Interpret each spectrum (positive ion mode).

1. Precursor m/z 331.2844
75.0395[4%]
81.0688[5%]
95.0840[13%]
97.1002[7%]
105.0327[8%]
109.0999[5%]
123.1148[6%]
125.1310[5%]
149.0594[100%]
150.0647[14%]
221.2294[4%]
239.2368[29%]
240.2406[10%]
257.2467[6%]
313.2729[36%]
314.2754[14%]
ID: The ion is C19H39O4+. RT = 7.3 min

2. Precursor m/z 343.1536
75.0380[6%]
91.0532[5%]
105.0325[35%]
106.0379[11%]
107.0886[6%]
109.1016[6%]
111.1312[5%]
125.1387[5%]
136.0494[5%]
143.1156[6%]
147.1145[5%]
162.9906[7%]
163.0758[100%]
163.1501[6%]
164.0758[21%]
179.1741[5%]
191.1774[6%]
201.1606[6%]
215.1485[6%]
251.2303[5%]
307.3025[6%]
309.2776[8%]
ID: The ion is C20H23O5+. RT = 7.4 min

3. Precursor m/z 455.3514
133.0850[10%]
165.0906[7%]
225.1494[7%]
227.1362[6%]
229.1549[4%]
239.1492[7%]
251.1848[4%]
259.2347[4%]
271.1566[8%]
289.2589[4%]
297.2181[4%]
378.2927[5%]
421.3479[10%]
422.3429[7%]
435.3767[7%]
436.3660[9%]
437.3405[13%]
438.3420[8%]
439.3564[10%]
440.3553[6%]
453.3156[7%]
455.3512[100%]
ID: The ion is C30H47O3+. RT = 7.4 min

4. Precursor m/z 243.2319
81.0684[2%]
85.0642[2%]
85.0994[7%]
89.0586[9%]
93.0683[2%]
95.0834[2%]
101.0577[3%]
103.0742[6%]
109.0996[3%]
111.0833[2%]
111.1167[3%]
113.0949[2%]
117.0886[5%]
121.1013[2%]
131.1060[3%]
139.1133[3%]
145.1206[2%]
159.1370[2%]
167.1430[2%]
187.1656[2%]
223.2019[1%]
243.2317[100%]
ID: The ion is C15H31O2+. This scan alone may not settle the call. RT = 7.4 min

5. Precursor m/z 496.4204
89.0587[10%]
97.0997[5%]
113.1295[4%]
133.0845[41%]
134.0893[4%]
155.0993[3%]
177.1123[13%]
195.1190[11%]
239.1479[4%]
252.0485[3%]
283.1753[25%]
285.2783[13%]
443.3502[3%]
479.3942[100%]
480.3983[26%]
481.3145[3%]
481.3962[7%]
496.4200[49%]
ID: Tentatively 3,6,9,12,15,18-Hexaoxadotriacontan-1-ol, CCCCCCCCCCCCCCOCCOCCOCCOCCOCCOCCO or a related isomer (C26H54O7, [M+NH4]+). Class: Organooxygen compounds. RT = 7.4 min.
Fragment ions: 239.1479 C10H23O6+; 283.1753 C12H27O7+; 479.3942 C26H55O7+ loss of NH3; 496.4200 C26H58NO7+ precursor
Candidates for C26H54O7 [M+NH4]+, with the chance of each: 3,6,9,12,15,18-Hexaoxadotriacontan-1-ol, CCCCCCCCCCCCCCOCCOCCOCCOCCOCCOCCO: 0.38; not listed: 0.62

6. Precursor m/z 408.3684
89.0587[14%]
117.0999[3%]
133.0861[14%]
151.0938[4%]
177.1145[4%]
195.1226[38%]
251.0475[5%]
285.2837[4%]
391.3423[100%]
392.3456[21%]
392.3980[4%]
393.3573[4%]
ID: Best ion formula, uncertain: C22H50NO5+. This scan alone may not settle the call. RT = 7.5 min.
Fragment ions: 195.1226 C8H19O5+; 391.3423 C22H47O5+ loss of NH3
Candidates for C22H46O5 [M+NH4]+, with the chance of each: 2-[2-[2-(2-tetradecoxyethoxy)ethoxy]ethoxy]ethanol, CCCCCCCCCCCCCCOCCOCCOCCOCCO: 0.24; not listed: 0.76

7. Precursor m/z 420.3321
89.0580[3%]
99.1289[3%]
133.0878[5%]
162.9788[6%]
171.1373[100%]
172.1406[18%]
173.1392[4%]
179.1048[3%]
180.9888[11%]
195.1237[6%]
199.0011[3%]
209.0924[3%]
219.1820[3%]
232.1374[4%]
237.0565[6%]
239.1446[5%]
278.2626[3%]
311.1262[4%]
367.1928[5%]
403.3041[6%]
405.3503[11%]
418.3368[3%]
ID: Best ion formula, uncertain: C22H46NO6+. RT = 7.5 min.
Fragment ions: 171.1373 C10H19O2+; 403.3041 C22H43O6+ loss of NH3

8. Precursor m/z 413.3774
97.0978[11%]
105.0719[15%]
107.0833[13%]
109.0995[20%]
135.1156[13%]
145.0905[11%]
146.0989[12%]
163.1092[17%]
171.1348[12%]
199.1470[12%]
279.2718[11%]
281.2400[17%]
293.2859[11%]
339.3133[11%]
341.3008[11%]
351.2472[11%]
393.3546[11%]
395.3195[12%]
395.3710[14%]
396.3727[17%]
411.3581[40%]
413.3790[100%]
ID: Best ion formula, uncertain: C29H49O+. RT = 7.5 min

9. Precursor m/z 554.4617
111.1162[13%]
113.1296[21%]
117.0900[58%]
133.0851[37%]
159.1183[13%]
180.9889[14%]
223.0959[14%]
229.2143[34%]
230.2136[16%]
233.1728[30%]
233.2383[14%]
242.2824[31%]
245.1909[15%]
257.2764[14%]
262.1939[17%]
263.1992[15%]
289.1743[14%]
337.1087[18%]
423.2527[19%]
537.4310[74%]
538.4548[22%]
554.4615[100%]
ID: Precursor loses NH3 to 537.4310. Low-mass fragments fit 111.1162 C8H15+. RT = 7.6 min

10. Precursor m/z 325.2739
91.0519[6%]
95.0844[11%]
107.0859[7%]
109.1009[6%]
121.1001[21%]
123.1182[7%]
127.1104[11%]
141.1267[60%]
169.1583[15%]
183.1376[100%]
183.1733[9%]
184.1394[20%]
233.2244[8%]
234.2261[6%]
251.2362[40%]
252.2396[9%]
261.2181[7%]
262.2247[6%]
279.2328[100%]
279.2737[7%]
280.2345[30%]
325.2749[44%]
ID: Ion C20H37O3+, likely [M+H]+ of C20H36O3; structure open. RT = 7.6 min.
Fragment ions: 95.0844 C7H11+; 107.0859 C8H11+; 109.1009 C8H13+; 121.1001 C9H13+; 127.1104 C8H15O+; 141.1267 C9H17O+; 169.1583 C11H21O+; 183.1376 C11H19O2+; 183.1733 C12H23O+; 233.2244 C17H29+ loss of C3H8O3; 251.2362 C17H31O+ loss of C3H6O2; 325.2749 C20H37O3+ precursor

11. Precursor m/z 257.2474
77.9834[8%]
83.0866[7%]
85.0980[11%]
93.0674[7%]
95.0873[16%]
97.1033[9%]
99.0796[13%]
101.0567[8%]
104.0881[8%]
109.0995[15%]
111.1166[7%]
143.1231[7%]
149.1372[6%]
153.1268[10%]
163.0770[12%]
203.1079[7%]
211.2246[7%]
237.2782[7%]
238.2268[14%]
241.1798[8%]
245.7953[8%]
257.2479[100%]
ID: Best ion formula, uncertain: C16H33O2+. RT = 7.6 min

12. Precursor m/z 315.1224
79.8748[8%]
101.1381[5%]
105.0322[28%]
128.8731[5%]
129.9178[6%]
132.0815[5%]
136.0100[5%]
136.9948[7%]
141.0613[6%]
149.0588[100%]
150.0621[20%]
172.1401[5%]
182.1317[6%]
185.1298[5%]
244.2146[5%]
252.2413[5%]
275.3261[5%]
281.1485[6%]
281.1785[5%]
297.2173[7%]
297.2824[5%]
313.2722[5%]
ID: Tentatively Diethylene glycol dibenzoate, O=C(OCCOCCOC(=O)c1ccccc1)c1ccccc1 (C18H18O5, [M+H]+). RT = 7.6 min.
Fragment ions: 105.0322 C7H5O+; 149.0588 C9H9O2+
Candidates for C18H18O5 [M+H]+, with the chance of each: Diethylene glycol dibenzoate, O=C(OCCOCCOC(=O)c1ccccc1)c1ccccc1: 0.61; not listed: 0.39

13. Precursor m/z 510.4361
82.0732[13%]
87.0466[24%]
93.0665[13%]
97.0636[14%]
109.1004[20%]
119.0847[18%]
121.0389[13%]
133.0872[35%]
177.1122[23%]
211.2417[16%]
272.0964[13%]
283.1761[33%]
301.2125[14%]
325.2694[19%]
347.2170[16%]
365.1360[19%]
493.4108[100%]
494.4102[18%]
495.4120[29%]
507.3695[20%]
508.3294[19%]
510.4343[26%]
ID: The ion is C27H60NO7+. This scan alone may not settle the call. RT = 7.8 min

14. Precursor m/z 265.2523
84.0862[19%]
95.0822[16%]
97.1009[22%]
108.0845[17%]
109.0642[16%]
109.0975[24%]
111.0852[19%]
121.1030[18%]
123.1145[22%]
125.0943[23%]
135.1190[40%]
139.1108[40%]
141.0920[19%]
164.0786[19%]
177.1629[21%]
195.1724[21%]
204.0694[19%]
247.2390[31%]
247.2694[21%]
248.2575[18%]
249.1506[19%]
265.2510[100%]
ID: The ion is C18H33O+. RT = 7.9 min

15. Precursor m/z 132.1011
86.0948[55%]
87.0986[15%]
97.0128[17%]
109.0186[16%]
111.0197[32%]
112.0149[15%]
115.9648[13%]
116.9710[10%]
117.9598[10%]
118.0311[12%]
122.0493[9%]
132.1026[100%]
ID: Best ion formula, uncertain: C6H14NO2+. This scan alone may not settle the call. RT = 7.9 min

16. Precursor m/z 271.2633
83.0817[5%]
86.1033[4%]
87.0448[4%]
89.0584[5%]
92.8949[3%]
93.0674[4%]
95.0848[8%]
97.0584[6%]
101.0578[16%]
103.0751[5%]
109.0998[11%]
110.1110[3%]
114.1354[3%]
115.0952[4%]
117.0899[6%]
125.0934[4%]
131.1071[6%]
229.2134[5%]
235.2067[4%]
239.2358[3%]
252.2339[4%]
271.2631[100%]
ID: The ion is C17H35O2+. RT = 7.9 min

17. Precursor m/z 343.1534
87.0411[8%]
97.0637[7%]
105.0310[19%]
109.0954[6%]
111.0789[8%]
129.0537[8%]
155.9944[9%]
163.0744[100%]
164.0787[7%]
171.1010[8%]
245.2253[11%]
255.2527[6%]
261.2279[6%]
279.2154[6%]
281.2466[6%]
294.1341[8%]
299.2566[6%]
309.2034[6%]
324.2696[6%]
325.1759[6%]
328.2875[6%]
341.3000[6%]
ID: Likely Di(propylene glycol) dibenzoate, CC(COCC(C)OC(=O)c1ccccc1)OC(=O)c1ccccc1 or a close isomer (C20H22O5, [M+H]+). RT = 7.9 min.
Fragment ions: 97.0637 C6H9O+; 129.0537 C6H9O3+; 163.0744 C10H11O2+; 171.1010 C9H15O3+
Candidates for C20H22O5 [M+H]+, with the chance of each: Di(propylene glycol) dibenzoate, CC(COCC(C)OC(=O)c1ccccc1)OC(=O)c1ccccc1: 0.43; 2-(2-benzoyloxypropoxy)propyl benzoate, CC(COC(=O)c1ccccc1)OCC(C)OC(=O)c1ccccc1: 0.06; 3-(3-benzoyloxypropoxy)propyl benzoate, O=C(OCCCOCCCOC(=O)c1ccccc1)c1ccccc1: 0.04; not listed: 0.47

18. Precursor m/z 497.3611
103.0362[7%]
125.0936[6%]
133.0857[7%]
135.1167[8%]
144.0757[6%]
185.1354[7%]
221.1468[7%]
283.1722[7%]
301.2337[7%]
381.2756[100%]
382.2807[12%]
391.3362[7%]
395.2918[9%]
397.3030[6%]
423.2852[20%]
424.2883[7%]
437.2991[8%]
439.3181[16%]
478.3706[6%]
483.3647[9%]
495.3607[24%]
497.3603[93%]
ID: Best ion formula, uncertain: C30H50NaO4+. RT = 7.9 min.
Fragment ions: 125.0936 C6H14NaO+; 135.1167 C10H15+; 381.2756 C24H38NaO2+; 391.3362 C29H43+; 423.2852 C26H40NaO3+ loss of C4H10O; 437.2991 C27H42NaO3+ loss of C3H8O; 497.3603 C30H50NaO4+ precursor

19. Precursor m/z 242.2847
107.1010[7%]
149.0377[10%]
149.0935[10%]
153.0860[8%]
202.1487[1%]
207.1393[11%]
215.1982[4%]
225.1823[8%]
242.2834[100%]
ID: Best ion formula, uncertain: C16H36N+. RT = 8.0 min

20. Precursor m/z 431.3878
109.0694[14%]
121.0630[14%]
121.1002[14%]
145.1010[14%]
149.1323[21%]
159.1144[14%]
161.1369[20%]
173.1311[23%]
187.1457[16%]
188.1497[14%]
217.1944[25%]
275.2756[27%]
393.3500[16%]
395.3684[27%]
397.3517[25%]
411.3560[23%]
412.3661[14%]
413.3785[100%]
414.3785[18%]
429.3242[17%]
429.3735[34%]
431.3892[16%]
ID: Best ion formula, uncertain: C29H51O2+. RT = 8.0 min

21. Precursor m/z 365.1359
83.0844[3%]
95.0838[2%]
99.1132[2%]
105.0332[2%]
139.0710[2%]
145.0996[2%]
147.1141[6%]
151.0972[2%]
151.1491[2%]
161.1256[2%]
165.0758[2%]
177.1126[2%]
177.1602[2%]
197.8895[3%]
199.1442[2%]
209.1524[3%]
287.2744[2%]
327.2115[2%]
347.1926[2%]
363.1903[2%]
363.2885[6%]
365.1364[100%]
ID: Best ion formula, uncertain: C20H22NaO5+. RT = 8.1 min

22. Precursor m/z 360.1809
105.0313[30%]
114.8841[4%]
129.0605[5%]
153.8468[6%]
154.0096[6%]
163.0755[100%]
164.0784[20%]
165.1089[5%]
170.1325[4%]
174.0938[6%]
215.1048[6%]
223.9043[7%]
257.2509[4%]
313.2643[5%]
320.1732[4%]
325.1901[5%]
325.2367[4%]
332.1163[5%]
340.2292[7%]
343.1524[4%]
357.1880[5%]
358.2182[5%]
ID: The ion is C20H26NO5+. This scan alone may not settle the call. RT = 8.2 min.
Fragment ions: 163.0755 C10H11O2+; 215.1048 C14H15O2+

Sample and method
Sample origin: Homo sapiens
Instrument: maXis
Preparation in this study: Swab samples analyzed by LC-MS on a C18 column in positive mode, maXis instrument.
Material: skin swab, chest
Method: C18 column, positive mode, maXis
Title: Surferbiome London
